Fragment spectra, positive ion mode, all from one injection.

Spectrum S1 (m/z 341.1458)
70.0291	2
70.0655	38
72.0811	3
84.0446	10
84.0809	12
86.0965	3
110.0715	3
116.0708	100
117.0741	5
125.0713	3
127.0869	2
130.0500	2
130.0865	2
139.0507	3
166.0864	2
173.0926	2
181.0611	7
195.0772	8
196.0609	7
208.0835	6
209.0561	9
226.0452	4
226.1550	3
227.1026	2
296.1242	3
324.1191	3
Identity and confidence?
Ion C14H21N4O6+, likely [M+H]+ of C14H20N4O6; structure open. Estimated probability 0.88. tR 0.5 min.
Structure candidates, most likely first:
  NC(=O)CC(NC(=O)C1CCC(=O)N1)C(=O)N1CCCC1C(=O)O as [M+H]+ (in silico), p=16%
  Glu-Asn-Pro, NC(=O)CC(NC(=O)C(N)CCC(=O)O)C(=O)N1CCCC1C(=O)O as [M+H-H2O]+, p=4%
  not listed, p=80%
Peak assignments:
  m/z 70.0655 C4H8N+
  m/z 84.0446 C4H6NO+
  m/z 84.0809 C5H10N+
  m/z 116.0708 C5H10NO2+
  m/z 181.0611 C8H9N2O3+
  m/z 195.0772 C9H11N2O3+
  m/z 196.0609 C9H10NO4+
  m/z 209.0561 C9H9N2O4+

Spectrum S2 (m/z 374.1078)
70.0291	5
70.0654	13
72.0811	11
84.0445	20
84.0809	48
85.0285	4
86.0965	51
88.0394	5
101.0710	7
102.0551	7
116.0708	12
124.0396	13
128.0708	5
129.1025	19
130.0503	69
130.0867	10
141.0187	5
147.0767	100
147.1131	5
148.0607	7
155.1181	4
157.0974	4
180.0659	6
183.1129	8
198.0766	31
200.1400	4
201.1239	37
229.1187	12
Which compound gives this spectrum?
Neutral losses: C6H8O6 to 198.0766. By mass alone: 148.0607 C5H10NO4+, 147.0767 C5H11N2O3+, 141.0187 C6H5O4+, 130.0867 C6H12NO2+, 130.0503 C5H8NO3+, 129.1025 C6H13N2O+, 128.0708 C6H10NO2+, 124.0396 C6H6NO2+, 116.0708 C5H10NO2+, 102.0551 C4H8NO2+, 101.0710 C4H9N2O+, 86.0965 C5H12N+, 84.0809 C5H10N+, 84.0445 C4H6NO+, 72.0811 C4H10N+, 70.0654 C4H8N+. Possible markers: 86.0965 (leucine or isoleucine immonium), 84.0809 (lysine or pipecolate immonium), 84.0445 (glutamate or glutamine fragment). Tentative formulas, best first: C9H21N5O9P+ 0.09. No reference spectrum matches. tR 0.5 min.

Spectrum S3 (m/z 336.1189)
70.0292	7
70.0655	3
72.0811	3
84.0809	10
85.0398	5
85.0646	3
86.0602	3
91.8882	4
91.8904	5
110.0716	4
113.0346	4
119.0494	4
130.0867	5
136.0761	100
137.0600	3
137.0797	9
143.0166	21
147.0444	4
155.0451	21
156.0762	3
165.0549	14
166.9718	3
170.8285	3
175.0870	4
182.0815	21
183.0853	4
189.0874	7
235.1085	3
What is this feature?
Best ion formula, uncertain: C15H18N3O6+. Estimated probability 0.66. tR 0.7 min.
Structure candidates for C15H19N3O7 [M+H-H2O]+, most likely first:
  Asp-Gly-Tyr, NC(CC(=O)O)C(=O)NCC(=O)NC(Cc1ccc(O)cc1)C(=O)O, p=11%
  not listed, p=89%
Peak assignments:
  m/z 70.0292 C3H4NO+
  m/z 84.0809 C5H10N+
  m/z 85.0398 C3H5N2O+
  m/z 113.0346 C4H5N2O2+
  m/z 119.0494 C8H7O+
  m/z 130.0867 C6H12NO2+
  m/z 136.0761 C8H10NO+
  m/z 147.0444 C9H7O2+
  m/z 155.0451 C6H7N2O3+
  m/z 165.0549 C9H9O3+
  m/z 175.0870 C10H11N2O+
  m/z 182.0815 C9H12NO3+
  m/z 189.0874 C7H13N2O4+

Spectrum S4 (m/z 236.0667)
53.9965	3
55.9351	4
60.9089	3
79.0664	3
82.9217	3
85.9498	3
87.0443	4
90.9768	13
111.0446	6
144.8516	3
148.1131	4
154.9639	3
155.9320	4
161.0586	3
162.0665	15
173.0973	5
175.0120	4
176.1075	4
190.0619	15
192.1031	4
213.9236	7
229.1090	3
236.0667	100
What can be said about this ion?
Ion C10H10N3O4+, likely [M+H]+ of C10H9N3O4; structure open. tR 0.9 min.

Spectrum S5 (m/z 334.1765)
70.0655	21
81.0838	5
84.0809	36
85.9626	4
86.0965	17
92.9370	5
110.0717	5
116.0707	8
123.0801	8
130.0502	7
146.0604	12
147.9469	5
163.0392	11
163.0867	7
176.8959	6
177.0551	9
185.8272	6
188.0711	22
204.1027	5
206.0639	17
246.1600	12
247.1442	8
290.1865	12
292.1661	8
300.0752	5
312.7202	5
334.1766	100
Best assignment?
Best ion formula, uncertain: C17H24N3O4+. Estimated probability 0.53. tR 2.3 min.
Peak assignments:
  m/z 70.0655 C4H8N+
  m/z 84.0809 C5H10N+
  m/z 86.0965 C5H12N+
  m/z 110.0717 C5H8N3+
  m/z 116.0707 C5H10NO2+
  m/z 123.0801 C8H11O+
  m/z 130.0502 C5H8NO3+
  m/z 146.0604 C9H8NO+
  m/z 163.0392 C9H7O3+
  m/z 163.0867 C9H11N2O+
  m/z 177.0551 C10H9O3+
  m/z 188.0711 C11H10NO2+
  m/z 204.1027 C12H14NO2+
  m/z 246.1600 C14H20N3O+ loss of C3H4O3
  m/z 247.1442 C14H19N2O2+ loss of C3H5NO2
  m/z 290.1865 C16H24N3O2+ loss of CO2
  m/z 292.1661 C15H22N3O3+ loss of C2H2O
  m/z 334.1766 C17H24N3O4+ precursor

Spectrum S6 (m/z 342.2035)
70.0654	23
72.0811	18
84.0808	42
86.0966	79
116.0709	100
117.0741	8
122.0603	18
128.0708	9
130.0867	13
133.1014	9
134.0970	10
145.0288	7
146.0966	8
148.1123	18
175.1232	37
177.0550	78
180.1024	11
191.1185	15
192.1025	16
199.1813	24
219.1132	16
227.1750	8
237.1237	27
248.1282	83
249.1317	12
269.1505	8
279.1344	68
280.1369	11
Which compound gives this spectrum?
By mass alone: 148.1123 C10H14N+, 146.0966 C10H12N+, 134.0970 C9H12N+, 133.1014 C10H13+, 130.0867 C6H12NO2+, 128.0708 C6H10NO2+, 122.0603 C7H8NO+, 116.0709 C5H10NO2+, 86.0966 C5H12N+, 84.0808 C5H10N+, 72.0811 C4H10N+, 70.0654 C4H8N+. Possible markers: 86.0966 (leucine or isoleucine immonium), 84.0808 (lysine or pipecolate immonium), 70.0654 (proline immonium). Tentative formulas, best first: C16H28N3O5+ 0.09. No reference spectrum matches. tR 2.4 min.

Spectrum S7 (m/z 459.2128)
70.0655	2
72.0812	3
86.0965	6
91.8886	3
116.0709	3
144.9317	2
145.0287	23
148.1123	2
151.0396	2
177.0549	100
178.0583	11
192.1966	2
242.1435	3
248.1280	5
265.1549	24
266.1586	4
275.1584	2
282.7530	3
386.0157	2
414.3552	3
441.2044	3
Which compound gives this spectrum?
Best ion formula, uncertain: C24H31N2O7+. Estimated probability 0.50. tR 2.9 min.
Peak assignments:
  m/z 86.0965 C5H12N+
  m/z 145.0287 C9H5O2+
  m/z 177.0549 C10H9O3+
  m/z 248.1280 C14H18NO3+
  m/z 265.1549 C14H21N2O3+

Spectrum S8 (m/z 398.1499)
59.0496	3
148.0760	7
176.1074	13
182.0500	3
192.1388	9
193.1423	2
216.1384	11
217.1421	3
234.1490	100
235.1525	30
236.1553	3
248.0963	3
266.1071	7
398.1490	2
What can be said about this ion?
Tentatively 2-Methylthioribosyl-trans-zeatin, CSc1nc(NCC=C(C)CO)c2ncn(C3OC(CO)C(O)C3O)c2n1 (C16H23N5O5S, [M+H]+). A better scan would help confirm this. Estimated probability 0.64. tR 3.0 min.
Structure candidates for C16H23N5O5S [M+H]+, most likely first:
  2-Methylthioribosyl-trans-zeatin, CSc1nc(NCC=C(C)CO)c2ncn(C3OC(CO)C(O)C3O)c2n1, p=64%
  not listed, p=36%
Peak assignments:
  m/z 148.0760 C9H10NO+
  m/z 176.1074 C11H14NO+
  m/z 192.1388 C12H18NO+
  m/z 216.1384 C14H18NO+
  m/z 234.1490 C14H20NO2+
  m/z 266.1071 C11H16N5OS+
  m/z 398.1490 C16H24N5O5S+ precursor

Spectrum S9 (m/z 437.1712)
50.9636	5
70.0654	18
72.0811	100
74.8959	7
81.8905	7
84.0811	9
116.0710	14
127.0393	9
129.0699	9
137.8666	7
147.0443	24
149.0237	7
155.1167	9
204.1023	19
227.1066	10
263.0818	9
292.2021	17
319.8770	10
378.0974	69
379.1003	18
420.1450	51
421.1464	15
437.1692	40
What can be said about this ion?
Best ion formula, uncertain: C24H25N2O6+. A better scan would help confirm this. Estimated probability 0.80. tR 3.1 min.
Peak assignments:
  m/z 70.0654 C4H8N+
  m/z 72.0811 C4H10N+
  m/z 84.0811 C5H10N+
  m/z 116.0710 C5H10NO2+
  m/z 127.0393 C6H7O3+
  m/z 129.0699 C10H9+
  m/z 147.0443 C9H7O2+
  m/z 149.0237 C8H5O3+
  m/z 204.1023 C12H14NO2+
  m/z 227.1066 C15H15O2+
  m/z 263.0818 C16H11N2O2+
  m/z 378.0974 C21H16NO6+ loss of C3H9N
  m/z 420.1450 C24H22NO6+ loss of NH3
  m/z 437.1692 C24H25N2O6+ precursor

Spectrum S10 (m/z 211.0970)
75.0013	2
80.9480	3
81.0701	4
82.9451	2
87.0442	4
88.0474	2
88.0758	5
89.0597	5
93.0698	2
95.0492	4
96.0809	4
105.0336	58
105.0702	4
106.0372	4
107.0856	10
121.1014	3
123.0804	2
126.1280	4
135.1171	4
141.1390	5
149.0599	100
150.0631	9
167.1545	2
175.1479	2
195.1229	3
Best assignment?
[M+H]+ of C11H14O4, probably 2-(2-Hydroxyethoxy)ethyl benzoate, O=C(OCCOCCO)c1ccccc1. Likely class: Benzene and substituted derivatives. Estimated probability 0.73. tR 3.2 min.
Structure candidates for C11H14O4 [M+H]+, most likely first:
  2-(2-Hydroxyethoxy)ethyl benzoate, O=C(OCCOCCO)c1ccccc1, p=73%
  not listed, p=27%
Peak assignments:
  m/z 89.0597 C4H9O2+
  m/z 105.0336 C7H5O+ benzoyl
  m/z 107.0856 C8H11+
  m/z 149.0599 C9H9O2+ loss of C2H6O2

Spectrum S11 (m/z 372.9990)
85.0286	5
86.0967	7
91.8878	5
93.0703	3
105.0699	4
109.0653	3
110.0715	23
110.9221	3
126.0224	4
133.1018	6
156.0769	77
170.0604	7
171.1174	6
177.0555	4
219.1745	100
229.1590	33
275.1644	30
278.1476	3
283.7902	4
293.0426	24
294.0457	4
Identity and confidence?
Composition C15H10NaO8S+; not identified further. This ion alone may not settle the call. Much of the strong signal is not assigned to this ion. tR 3.3 min.

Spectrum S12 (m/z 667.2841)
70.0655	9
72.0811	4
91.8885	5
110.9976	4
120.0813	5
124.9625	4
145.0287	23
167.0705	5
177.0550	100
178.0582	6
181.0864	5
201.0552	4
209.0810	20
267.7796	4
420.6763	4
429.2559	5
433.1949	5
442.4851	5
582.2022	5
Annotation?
Best ion formula, uncertain: C35H43N2O11+. Estimated probability 0.75. tR 3.3 min.
Peak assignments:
  m/z 70.0655 C4H8N+
  m/z 72.0811 C4H10N+
  m/z 120.0813 C8H10N+
  m/z 145.0287 C9H5O2+
  m/z 167.0705 C9H11O3+
  m/z 177.0550 C10H9O3+
  m/z 181.0864 C10H13O3+
  m/z 201.0552 C12H9O3+
  m/z 209.0810 C11H13O4+
  m/z 429.2559 C28H33N2O2+

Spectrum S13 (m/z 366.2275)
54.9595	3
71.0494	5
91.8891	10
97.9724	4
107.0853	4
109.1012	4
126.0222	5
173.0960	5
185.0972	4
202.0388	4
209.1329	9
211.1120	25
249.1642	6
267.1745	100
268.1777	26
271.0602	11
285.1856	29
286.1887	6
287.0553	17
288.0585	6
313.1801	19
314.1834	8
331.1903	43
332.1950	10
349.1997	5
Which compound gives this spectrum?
Ion C20H32NO5+, likely [M+NH4]+ of C20H28O5; structure open. Likely class: Prenol lipids. A better scan would help confirm this. Estimated probability 0.88. tR 3.4 min.
Peak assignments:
  m/z 71.0494 C4H7O+
  m/z 107.0853 C8H11+
  m/z 109.1012 C8H13+
  m/z 173.0960 C12H13O+
  m/z 185.0972 C13H13O+
  m/z 249.1642 C19H21+
  m/z 267.1745 C19H23O+ loss of CH9NO4
  m/z 285.1856 C19H25O2+ loss of CH7NO3
  m/z 313.1801 C20H25O3+ loss of 2 H2O + NH3
  m/z 331.1903 C20H27O4+ loss of H2O + NH3

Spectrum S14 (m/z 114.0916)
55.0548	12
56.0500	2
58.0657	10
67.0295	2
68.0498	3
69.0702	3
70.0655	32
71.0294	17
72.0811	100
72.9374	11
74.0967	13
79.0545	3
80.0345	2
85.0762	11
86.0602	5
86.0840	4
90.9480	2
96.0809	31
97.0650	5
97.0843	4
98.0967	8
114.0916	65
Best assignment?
Ion C6H12NO+, likely [M+H]+ of C6H11NO; structure open. Estimated probability 0.88. tR 3.6 min.
Structure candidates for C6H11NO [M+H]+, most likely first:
  3-iminohexan-2-one, CCCC(=N)C(C)=O, p=8%
  2-Acetylpyrrolidine, CC(=O)C1CCCN1, p=5%
  5-iminohexan-2-one, CC(=N)CCC(C)=O, p=3%
  not listed, p=84%
Peak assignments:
  m/z 55.0548 C4H7+ loss of C2H5NO
  m/z 58.0657 C3H8N+ loss of C3H4O
  m/z 70.0655 C4H8N+ loss of C2H4O
  m/z 72.0811 C4H10N+ loss of C2H2O
  m/z 86.0602 C4H8NO+ loss of C2H4
  m/z 96.0809 C6H10N+ loss of H2O
  m/z 97.0650 C6H9O+ loss of NH3
  m/z 114.0916 C6H12NO+ precursor

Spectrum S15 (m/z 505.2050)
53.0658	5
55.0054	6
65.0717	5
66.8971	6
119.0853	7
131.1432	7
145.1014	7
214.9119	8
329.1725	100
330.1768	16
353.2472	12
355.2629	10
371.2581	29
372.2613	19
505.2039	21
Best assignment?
Best ion formula, uncertain: C24H34NaO10+. Estimated probability 0.77. tR 3.7 min.
Peak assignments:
  m/z 119.0853 C9H11+
  m/z 131.1432 C8H19O+
  m/z 145.1014 C11H13+
  m/z 329.1725 C18H26NaO4+
  m/z 505.2039 C24H34NaO10+ precursor

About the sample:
Source: Mus musculus
Acquired on: Q Exactive
Treatment: mono-colonized with Paraprevotella xylaniphila
Material: feces
Study: Mono-Colonized GF Reporter Mice
Tags: Germ-free, Mouse
